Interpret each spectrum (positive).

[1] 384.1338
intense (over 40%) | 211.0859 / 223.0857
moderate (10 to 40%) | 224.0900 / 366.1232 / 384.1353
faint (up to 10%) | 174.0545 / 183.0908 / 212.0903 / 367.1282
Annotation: Losses from the precursor: H2O to 366.1232. Tentative composition C23H18N3O3+. This scan alone may not settle the call. Confidence 0.68. Observed at 3.7 min.

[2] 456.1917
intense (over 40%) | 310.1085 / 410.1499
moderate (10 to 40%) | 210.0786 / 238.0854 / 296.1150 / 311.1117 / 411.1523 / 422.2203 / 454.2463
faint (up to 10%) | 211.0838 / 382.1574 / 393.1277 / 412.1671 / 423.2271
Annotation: Losses from the precursor: C2H6O to 410.1499. Tentative composition C24H27FN3O5+. This scan alone may not settle the call. Confidence 0.72. Observed at 3.8 min.

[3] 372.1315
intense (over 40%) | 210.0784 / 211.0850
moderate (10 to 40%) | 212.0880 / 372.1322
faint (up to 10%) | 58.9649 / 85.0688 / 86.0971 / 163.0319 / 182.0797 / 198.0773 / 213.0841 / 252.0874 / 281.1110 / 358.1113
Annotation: [M+H]+ of C20H16F3N3O; best candidate, uncertain: O=C(Nc1cccc(C(F)(F)F)c1)c1ccccc1NCc1ccncc1. This scan alone may not settle the call. Confidence 0.65. Observed at 3.9 min.
Possible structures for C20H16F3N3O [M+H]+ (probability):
  O=C(Nc1cccc(C(F)(F)F)c1)c1ccccc1NCc1ccncc1: 0.65
  other: 0.35

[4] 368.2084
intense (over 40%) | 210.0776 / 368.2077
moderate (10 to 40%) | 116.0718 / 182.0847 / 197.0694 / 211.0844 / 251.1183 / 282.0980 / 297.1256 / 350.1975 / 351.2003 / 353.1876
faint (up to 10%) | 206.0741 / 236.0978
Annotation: Losses from the precursor: H2O to 350.1975. Observed at 3.9 min.

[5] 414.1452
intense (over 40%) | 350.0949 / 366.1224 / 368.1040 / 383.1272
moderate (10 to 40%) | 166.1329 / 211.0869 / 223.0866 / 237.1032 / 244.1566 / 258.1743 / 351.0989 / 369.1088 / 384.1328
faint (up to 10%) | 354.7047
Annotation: Losses from the precursor: C2H6O to 368.1040. Fragments with one fitting formula: 166.1329 C9H16N3+. Ranked ion formulas (unconfirmed): C21H21FN3O5+ (78% of fragment height). Observed at 4.2 min.

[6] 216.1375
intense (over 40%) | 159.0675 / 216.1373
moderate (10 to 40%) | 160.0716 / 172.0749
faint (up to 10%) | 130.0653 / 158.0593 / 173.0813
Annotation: [M+H]+ of C14H17NO; best candidate, uncertain: Pseudane V, CCCCCc1cc(=O)c2ccccc2[nH]1. Class: Quinolines and derivatives. Confidence 0.55. Observed at 4.3 min.
Possible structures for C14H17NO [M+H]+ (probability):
  Pseudane V, CCCCCc1cc(=O)c2ccccc2[nH]1: 0.55
  2-isopentylquinoline-4-one, CC(C)CCc1cc(=O)c2ccccc2[nH]1: 0.10
  other: 0.35

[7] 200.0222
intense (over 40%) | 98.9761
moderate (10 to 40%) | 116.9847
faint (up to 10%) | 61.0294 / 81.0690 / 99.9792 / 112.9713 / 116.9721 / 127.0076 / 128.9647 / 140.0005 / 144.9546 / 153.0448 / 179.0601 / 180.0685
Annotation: Likely inorganic or metal-containing ion. Confidence 0.80. Observed at 4.4 min.

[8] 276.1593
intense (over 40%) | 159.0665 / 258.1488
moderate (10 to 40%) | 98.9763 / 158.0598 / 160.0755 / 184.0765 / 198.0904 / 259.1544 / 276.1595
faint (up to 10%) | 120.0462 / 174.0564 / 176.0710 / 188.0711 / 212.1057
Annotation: Losses from the precursor: H2O to 258.1488. The ion is C16H22NO3+. This scan alone may not settle the call. Confidence 0.95. Observed at 4.4 min.

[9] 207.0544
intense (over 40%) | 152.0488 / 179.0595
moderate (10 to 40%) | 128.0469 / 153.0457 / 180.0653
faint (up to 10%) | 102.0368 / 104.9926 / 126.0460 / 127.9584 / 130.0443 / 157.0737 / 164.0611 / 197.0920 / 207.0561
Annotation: Losses from the precursor: CO to 179.0595. The ion is C13H7N2O+. This scan alone may not settle the call. Confidence 0.97. Observed at 4.4 min.
Possible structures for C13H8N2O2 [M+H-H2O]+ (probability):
  phenazine-1-carboxylic acid, O=C(O)c1cccc2nc3ccccc3nc12: 0.30
  other: 0.70

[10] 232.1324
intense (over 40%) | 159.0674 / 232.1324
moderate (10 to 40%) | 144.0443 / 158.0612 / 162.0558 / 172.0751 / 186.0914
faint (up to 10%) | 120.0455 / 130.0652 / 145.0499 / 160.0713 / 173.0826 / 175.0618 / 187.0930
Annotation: Losses from the precursor: C2H6O to 186.0914. [M+H]+ of C14H17NO2; best candidate, uncertain: 1-hydroxy-2-pentylquinolin-4-one, CCCCCc1cc(=O)c2ccccc2n1O. Confidence 0.59. Observed at 4.5 min.
Possible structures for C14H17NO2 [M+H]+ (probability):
  1-hydroxy-2-pentylquinolin-4-one, CCCCCc1cc(=O)c2ccccc2n1O: 0.59
  other: 0.41

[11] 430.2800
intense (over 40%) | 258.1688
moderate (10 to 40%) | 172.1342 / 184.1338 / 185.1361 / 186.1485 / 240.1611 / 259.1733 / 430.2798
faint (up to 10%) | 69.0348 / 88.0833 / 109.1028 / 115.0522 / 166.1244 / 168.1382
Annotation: Unknown. Observed at 4.5 min.

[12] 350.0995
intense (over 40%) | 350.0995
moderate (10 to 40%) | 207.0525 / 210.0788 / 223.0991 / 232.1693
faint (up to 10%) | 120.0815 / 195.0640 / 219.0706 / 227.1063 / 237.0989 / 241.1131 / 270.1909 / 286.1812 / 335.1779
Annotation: Tentative composition C18H17NNaO5+. This scan alone may not settle the call. Observed at 4.5 min.

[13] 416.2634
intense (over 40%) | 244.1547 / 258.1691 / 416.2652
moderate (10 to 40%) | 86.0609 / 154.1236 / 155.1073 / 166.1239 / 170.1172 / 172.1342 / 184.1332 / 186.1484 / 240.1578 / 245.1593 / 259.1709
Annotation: Fragments with one fitting formula: 155.1073 C9H15O2+. Observed at 4.6 min.

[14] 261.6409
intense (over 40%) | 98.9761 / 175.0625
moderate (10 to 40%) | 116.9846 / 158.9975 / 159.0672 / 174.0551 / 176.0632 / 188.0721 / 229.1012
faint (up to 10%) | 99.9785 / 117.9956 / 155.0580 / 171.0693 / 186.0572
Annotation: Likely inorganic or metal-containing ion. This scan alone may not settle the call. Confidence 0.78. Observed at 4.7 min.

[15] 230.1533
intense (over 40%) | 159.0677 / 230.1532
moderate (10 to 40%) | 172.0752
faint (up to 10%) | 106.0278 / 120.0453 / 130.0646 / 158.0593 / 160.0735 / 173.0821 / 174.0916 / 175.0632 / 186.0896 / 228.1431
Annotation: Ion C15H20NO+, likely [M+H]+ of C15H19NO; structure open. This scan alone may not settle the call. Confidence 0.90. Observed at 4.8 min.
Possible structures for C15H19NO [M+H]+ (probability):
  2-hexyl-1H-quinolin-4-one, CCCCCCc1cc(=O)c2ccccc2[nH]1 (in silico): 0.12
  other: 0.88

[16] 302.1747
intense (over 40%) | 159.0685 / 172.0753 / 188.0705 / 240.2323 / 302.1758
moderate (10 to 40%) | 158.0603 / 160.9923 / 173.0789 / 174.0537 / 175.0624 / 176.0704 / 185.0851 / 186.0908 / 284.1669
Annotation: Tentative composition C18H24NO3+. Confidence 0.67. Observed at 4.8 min.

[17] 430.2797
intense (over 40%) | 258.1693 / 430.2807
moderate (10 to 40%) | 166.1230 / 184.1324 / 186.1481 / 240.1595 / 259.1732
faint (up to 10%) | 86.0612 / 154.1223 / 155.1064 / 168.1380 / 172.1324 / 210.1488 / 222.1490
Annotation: Tentative composition C23H36N5O3+. This scan alone may not settle the call. Confidence 0.73. Observed at 4.9 min.

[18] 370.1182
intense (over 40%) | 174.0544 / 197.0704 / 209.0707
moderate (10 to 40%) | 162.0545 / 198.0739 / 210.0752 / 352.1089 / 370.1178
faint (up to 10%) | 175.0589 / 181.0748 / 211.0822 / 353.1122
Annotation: Losses from the precursor: H2O to 352.1089. Observed at 5.0 min.

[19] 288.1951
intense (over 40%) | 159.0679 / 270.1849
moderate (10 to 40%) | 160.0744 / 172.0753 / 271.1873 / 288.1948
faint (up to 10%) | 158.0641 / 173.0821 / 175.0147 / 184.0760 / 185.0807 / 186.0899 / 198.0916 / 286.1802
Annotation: Losses from the precursor: H2O to 270.1849. Tentative composition C18H26NO2+. This scan alone may not settle the call. Confidence 0.87. Observed at 5.0 min.

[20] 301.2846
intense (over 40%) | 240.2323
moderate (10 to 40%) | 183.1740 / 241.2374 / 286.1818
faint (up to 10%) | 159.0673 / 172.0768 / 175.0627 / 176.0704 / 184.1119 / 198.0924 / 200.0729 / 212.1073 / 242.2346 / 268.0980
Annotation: Tentatively lauramidopropyl dimethylamine oxide, CCCCCCCCCCCC(=O)NCCC[N+](C)(C)[O-] or a related isomer (C17H36N2O2, [M+H]+). This scan alone may not settle the call. Confidence 0.64. Observed at 5.2 min.
Possible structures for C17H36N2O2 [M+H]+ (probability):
  lauramidopropyl dimethylamine oxide, CCCCCCCCCCCC(=O)NCCC[N+](C)(C)[O-]: 0.64
  other: 0.36

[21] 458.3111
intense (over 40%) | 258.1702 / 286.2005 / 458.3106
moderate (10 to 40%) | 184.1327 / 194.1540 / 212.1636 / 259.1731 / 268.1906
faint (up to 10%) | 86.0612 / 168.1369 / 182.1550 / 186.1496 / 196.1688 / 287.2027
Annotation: Ranked ion formulas (unconfirmed): C24H44NO7+ (61% of fragment height). Observed at 5.5 min.

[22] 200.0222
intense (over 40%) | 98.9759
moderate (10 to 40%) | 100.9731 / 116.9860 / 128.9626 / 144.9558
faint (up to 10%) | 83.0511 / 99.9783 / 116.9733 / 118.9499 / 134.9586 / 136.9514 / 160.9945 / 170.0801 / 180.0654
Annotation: Likely inorganic or metal-containing ion. Confidence 0.80. Observed at 5.5 min.

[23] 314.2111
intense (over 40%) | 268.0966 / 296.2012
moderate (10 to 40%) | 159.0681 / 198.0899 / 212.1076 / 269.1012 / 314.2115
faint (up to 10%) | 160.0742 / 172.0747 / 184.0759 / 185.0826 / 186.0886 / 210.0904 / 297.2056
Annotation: Losses from the precursor: H2O to 296.2012. Tentative composition C20H28NO2+. Observed at 5.5 min.

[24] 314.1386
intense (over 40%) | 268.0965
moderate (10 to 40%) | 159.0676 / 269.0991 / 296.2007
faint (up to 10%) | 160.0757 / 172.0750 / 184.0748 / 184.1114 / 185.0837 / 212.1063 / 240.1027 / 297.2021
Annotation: Losses from the precursor: C2H6O to 268.0965. Likely Coumarin 314, CCOC(=O)c1cc2cc3c4c(c2oc1=O)CCCN4CCC3 (C18H19NO4, [M+H]+). Confidence 0.86. Observed at 5.6 min.
Possible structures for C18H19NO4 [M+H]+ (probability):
  Coumarin 314, CCOC(=O)c1cc2cc3c4c(c2oc1=O)CCCN4CCC3: 0.86
  other: 0.14

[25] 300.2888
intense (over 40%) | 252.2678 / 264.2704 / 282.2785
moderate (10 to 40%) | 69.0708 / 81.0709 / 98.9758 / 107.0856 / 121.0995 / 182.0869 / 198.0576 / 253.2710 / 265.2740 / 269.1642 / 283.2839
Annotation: Losses from the precursor: H2O to 282.2785. A weak lead: SPB 18:1;O2, C18H37NO2, [M+H]+. Observed at 5.7 min.

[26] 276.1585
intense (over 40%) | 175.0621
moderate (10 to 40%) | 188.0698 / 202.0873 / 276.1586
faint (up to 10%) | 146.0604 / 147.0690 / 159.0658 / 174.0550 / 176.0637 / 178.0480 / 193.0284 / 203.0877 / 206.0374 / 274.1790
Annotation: Ion C16H22NO3+, likely [M+H]+ of C16H21NO3; structure open. This scan alone may not settle the call. Confidence 0.87. Observed at 5.9 min.
Possible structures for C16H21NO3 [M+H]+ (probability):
  3-hydroxy-2-(7-hydroxyheptyl)-1H-quinolin-4-one, OCCCCCCCc1nc2ccccc2c(O)c1O (in silico): 0.08
  CCCC(O)CCCc1nc2ccccc2c(O)c1O (in silico): 0.04
  other: 0.88

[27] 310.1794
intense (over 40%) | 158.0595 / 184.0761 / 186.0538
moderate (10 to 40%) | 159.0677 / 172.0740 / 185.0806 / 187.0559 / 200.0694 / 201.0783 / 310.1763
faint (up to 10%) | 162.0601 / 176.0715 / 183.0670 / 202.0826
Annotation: Ranked ion formulas (unconfirmed): C20H24NO2+ (56% of fragment height). Observed at 6.0 min.

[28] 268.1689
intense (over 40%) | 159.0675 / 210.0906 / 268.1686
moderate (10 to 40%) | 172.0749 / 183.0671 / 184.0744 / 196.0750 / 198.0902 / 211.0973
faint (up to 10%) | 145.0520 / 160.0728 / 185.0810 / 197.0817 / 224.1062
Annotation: Ranked ion formulas (unconfirmed): C18H22NO+ (71% of fragment height). The first would be C18H21NO as [M+H]+. Observed at 6.0 min.

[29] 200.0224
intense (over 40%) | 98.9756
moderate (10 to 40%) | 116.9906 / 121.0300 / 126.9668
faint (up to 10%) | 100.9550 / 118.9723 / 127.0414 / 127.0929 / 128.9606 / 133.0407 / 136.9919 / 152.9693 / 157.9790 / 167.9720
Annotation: Likely inorganic or metal-containing ion. Confidence 0.80. Observed at 6.0 min.

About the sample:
Organism: Pseudomonas aeruginosa
Mass spectrometer: impact
Preparation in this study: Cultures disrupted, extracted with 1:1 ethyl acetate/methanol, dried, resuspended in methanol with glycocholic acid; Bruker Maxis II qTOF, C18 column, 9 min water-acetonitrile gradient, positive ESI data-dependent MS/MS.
Setting: static 24-well plate, 37 C
Time: 72 h
Porcine gastric mucin % w/v: 0.5
Strain: PAO1
Medium: Romling artificial sputum medium
Project: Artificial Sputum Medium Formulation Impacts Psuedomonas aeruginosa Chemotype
